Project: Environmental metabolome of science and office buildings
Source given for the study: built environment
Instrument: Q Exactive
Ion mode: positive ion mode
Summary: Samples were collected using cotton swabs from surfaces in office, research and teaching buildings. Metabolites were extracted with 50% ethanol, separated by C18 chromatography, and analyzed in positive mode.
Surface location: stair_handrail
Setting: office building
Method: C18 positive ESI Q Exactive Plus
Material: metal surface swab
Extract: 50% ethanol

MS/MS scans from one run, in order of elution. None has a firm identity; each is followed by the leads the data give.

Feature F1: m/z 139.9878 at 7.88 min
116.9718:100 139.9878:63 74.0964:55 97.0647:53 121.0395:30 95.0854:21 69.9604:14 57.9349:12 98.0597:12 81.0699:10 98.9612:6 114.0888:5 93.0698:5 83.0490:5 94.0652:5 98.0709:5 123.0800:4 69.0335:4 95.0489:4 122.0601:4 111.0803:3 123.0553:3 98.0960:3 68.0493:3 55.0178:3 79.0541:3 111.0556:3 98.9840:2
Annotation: Reads as inorganic or metal-containing ion. This scan alone may not settle the call.

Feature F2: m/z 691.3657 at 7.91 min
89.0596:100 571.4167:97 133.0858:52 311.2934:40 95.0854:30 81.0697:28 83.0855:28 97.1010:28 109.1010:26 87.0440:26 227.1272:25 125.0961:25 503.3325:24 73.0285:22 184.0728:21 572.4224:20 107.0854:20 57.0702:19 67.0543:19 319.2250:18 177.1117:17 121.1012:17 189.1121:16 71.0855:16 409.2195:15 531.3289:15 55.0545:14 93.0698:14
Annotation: Low-mass fragments fit 133.0858 C6H13O3+, 125.0961 C8H13O+, 121.1012 C9H13+, 109.1010 C8H13+, 107.0854 C8H11+, 97.1010 C7H13+, 95.0854 C7H11+, 93.0698 C7H9+, 89.0596 C4H9O2+, 87.0440 C4H7O2+, 83.0855 C6H11+, 81.0697 C6H9+, 73.0285 C3H5O2+, 71.0855 C5H11+, 67.0543 C5H7+, 57.0702 C4H9+, 55.0545 C4H7+. No formula scored well. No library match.

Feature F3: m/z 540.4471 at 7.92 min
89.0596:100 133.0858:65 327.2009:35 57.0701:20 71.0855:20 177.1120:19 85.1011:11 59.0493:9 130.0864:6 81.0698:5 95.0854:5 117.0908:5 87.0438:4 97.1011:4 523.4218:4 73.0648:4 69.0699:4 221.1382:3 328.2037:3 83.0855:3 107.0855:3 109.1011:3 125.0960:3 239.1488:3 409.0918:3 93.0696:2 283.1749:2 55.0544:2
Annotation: Tentatively CCCCCCCCCCCCCCOCCOCCOCCOCCOCCOCCOCCO or a related isomer (C28H58O8, [M+NH4]+).
Chance of each structure for C28H58O8 [M+NH4]+: CCCCCCCCCCCCCCOCCOCCOCCOCCOCCOCCOCCO (0.58); not listed (0.42)
Assigned peaks: 57.0701: C4H9+; 59.0493: C3H7O+; 71.0855: C5H11+; 81.0698: C6H9+; 85.1011: C6H13+; 95.0854: C7H11+; 117.0908: C6H13O2+; 327.2009: C14H31O8+
